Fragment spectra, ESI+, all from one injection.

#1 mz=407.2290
120.0810 100 C8H10N+
147.0765 72 C5H11N2O3+
130.0502 55 C5H8NO3+
86.0970 55 C5H12N+
233.1649 21 C14H21N2O+
84.0813 14 C5H10N+
84.0450 13 C4H6NO+
129.1023 13 C6H13N2O+
70.0657 13 C4H8N+
101.0712 8 C4H9N2O+
224.2412 7
260.1612 7 C11H22N3O4+
175.0950 5
304.2524 5
81.9246 5
-> Tentatively Leu-Phe-Gln, CC(C)CC(N)C(=O)NC(Cc1ccccc1)C(=O)NC(CCC(N)=O)C(=O)O or a related isomer (C20H30N4O5, [M+H]+). Confidence 0.53. Observed at 3.0 min.
Structure candidates for C20H30N4O5 [M+H]+, most likely first: Leu-Phe-Gln, CC(C)CC(N)C(=O)NC(Cc1ccccc1)C(=O)NC(CCC(N)=O)C(=O)O 0.21 | Ile-Phe-Gln, CCC(C)C(N)C(=O)NC(Cc1ccccc1)C(=O)NC(CCC(N)=O)C(=O)O 0.18 | something else 0.61

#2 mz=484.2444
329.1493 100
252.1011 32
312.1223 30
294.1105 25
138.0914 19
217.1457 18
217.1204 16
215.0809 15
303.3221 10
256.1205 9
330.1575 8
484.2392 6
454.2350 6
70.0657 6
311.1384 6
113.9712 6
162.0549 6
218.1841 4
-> Low-mass fragments fit 138.0914 C8H12NO+, 70.0657 C4H8N+. Observed at 3.1 min.

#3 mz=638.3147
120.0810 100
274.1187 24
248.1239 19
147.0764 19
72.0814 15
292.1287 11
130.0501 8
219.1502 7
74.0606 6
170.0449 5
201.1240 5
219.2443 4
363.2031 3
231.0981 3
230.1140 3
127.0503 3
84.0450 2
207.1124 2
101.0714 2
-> Low-mass fragments fit 147.0764 C5H11N2O3+, 130.0501 C5H8NO3+, 120.0810 C8H10N+, 74.0606 C3H8NO+, 72.0814 C4H10N+. Observed at 3.2 min.

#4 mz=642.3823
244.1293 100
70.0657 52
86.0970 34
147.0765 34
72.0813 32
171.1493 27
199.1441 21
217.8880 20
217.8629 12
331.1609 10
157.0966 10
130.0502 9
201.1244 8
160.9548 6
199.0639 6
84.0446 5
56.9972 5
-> Low-mass fragments fit 171.1493 C9H19N2O+, 147.0765 C5H11N2O3+, 130.0502 C5H8NO3+, 86.0970 C5H12N+, 84.0446 C4H6NO+, 72.0813 C4H10N+, 70.0657 C4H8N+, 56.9972 C2HO2+. Observed at 3.3 min.

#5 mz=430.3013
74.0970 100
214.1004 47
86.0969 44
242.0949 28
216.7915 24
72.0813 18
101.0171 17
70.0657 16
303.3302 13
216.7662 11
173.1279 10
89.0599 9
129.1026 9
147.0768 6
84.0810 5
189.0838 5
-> Low-mass fragments fit 147.0768 C5H11N2O3+, 129.1026 C6H13N2O+, 89.0599 C4H9O2+, 86.0969 C5H12N+, 84.0810 C5H10N+, 74.0970 C4H12N+, 72.0813 C4H10N+, 70.0657 C4H8N+. Observed at 3.3 min.

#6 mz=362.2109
86.0969 100 C5H12N+
72.0814 66 C4H10N+
185.1648 42 C10H21N2O+
70.0657 15 C4H8N+
219.1277 13
219.1024 7
84.0449 6 C4H6NO+
74.0973 6 C4H12N+
104.0527 5 C4H10NS+
96.9080 5
282.9287 5
137.1074 4 C8H13N2+
-> Likely formula C16H31N3O4S ([M+H]+, ion C16H32N3O4S+). Confidence 0.76. Observed at 3.4 min.

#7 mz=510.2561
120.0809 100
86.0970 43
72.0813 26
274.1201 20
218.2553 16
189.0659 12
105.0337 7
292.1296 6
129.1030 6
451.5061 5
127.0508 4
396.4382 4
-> Low-mass fragments fit 129.1030 C6H13N2O+, 120.0809 C8H10N+, 86.0970 C5H12N+, 72.0813 C4H10N+. Ranked ion formulas (unconfirmed): C23H36N5O8+, score 0.09. Observed at 3.4 min.

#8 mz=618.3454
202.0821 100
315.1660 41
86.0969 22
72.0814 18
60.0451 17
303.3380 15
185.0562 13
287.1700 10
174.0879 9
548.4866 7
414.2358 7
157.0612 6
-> Low-mass fragments fit 174.0879 C6H12N3O3+, 157.0612 C6H9N2O3+, 86.0969 C5H12N+, 72.0814 C4H10N+. Observed at 3.4 min.

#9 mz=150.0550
150.0550 100 precursor
94.0655 16 C6H8N+ (loss of C2O2)
122.0601 14 C7H8NO+ (loss of CO)
116.9664 10
80.9455 5
139.9820 5
53.0392 4 C4H5+ (loss of C4H3NO2)
67.0548 4 C5H7+ (loss of C3HNO2)
81.0340 4 C5H5O+ (loss of C3H3NO)
105.9632 4
132.1020 3
68.0499 1 C4H6N+ (loss of C4H2O2)
98.9561 1
144.9611 1
73.0473 1
88.0759 1
-> Likely formula C8H7NO2 ([M+H]+, ion C8H8NO2+). Confidence 0.87. Observed at 3.5 min.
Structure candidates for C8H7NO2 [M+H]+, most likely first: 1H-azonine-2,3-dione, O=C1C=CC=CC=CNC1=O 0.10 | something else 0.90

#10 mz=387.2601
86.0969 100 C5H12N+
157.1334 27 C8H17N2O+
72.0814 18 C4H10N+
203.1394 15 C9H19N2O3+
185.1283 12 C9H17N2O2+
70.0656 10 C4H8N+
84.0812 5 C5H10N+
129.1022 5 C6H13N2O+
185.1631 3
224.2496 3
55.0546 3
74.0967 3
84.0451 2
-> Likely formula C18H34N4O5 ([M+H]+, ion C18H35N4O5+). Confidence 0.88. Observed at 3.5 min.
Structure candidates for C18H34N4O5 [M+H]+, most likely first: CCC(C)C(N)C(=O)NC(C)C(=O)NC(C)C(=O)NC(C(=O)O)C(C)CC 0.09 | CCC(C)C(NC(=O)C(NC(=O)C(C)NC(=O)C(C)N)C(C)CC)C(=O)O 0.06 | CCC(C)C(NC(=O)C(C)NC(=O)C(C)NC(=O)C(N)CC(C)C)C(=O)O (in silico) 0.03 | something else 0.82

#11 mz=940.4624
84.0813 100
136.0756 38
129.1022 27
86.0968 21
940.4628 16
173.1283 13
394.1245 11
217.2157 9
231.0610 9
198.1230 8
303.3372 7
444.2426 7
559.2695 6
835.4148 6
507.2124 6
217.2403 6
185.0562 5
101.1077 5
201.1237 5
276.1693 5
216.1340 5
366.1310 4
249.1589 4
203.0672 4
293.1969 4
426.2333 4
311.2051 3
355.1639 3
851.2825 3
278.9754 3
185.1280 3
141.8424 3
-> Low-mass fragments fit 136.0756 C8H10NO+, 129.1022 C6H13N2O+, 101.1077 C5H13N2+, 86.0968 C5H12N+, 84.0813 C5H10N+. Observed at 3.7 min.

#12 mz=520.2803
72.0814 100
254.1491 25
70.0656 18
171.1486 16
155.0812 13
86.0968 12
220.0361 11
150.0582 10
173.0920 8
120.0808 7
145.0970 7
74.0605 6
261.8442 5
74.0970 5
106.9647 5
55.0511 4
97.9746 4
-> Low-mass fragments fit 173.0920 C7H13N2O3+, 120.0808 C8H10N+, 86.0968 C5H12N+, 74.0605 C3H8NO+, 72.0814 C4H10N+, 70.0656 C4H8N+. Observed at 3.7 min.

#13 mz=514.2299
136.0758 100 C8H10NO+
120.0810 55 C8H10N+
283.1442 28 C17H19N2O2+
187.0715 16 C7H11N2O4+
170.0447 14 C7H8NO4+
204.0980 12 C7H14N3O4+
87.0559 12 C3H7N2O+
216.7590 10
124.0397 10 C6H6NO2+
145.0610 7 C5H9N2O3+
70.0656 7 C4H8N+
311.1388 6
72.0814 4 C4H10N+
426.1652 4
262.1174 4
86.0968 4
217.0975 3
186.0870 3
169.0613 3
91.0548 3
238.1217 2
303.3159 2
-> Best ion formula, uncertain: C25H32N5O7+. Confidence 0.57. Observed at 3.7 min.

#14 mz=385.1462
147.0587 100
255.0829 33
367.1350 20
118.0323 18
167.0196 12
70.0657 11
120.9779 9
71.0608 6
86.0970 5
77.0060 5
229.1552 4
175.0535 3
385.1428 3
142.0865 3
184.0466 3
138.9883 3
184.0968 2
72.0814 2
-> Low-mass fragments fit 86.0970 C5H12N+, 71.0608 C3H7N2+, 70.0657 C4H8N+. Observed at 3.7 min.

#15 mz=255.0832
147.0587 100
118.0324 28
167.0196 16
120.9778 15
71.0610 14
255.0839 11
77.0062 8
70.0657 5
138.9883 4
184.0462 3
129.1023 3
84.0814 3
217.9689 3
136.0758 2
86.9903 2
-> Ranked ion formulas (unconfirmed): C8H19N2O3S2+, score 0.37. Observed at 3.8 min.

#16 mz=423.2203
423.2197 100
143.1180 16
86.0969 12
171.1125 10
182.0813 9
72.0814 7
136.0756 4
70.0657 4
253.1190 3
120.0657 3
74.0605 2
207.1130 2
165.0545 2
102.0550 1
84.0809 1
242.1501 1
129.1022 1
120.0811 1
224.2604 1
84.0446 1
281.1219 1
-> Low-mass fragments fit 143.1180 C7H15N2O+, 136.0756 C8H10NO+, 129.1022 C6H13N2O+, 120.0811 C8H10N+, 120.0657 C4H10NO3+, 102.0550 C4H8NO2+, 86.0969 C5H12N+, 84.0809 C5H10N+, 84.0446 C4H6NO+, 74.0605 C3H8NO+, 72.0814 C4H10N+, 70.0657 C4H8N+. Observed at 3.8 min.

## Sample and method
Organism or sample type: Mastigocladus laminosus SAG 4.840
Mass spectrometer: Q Exactive HF
Run details: setting: shaking flask culture; material: culture supernatant; extract: solid phase extraction
Dataset: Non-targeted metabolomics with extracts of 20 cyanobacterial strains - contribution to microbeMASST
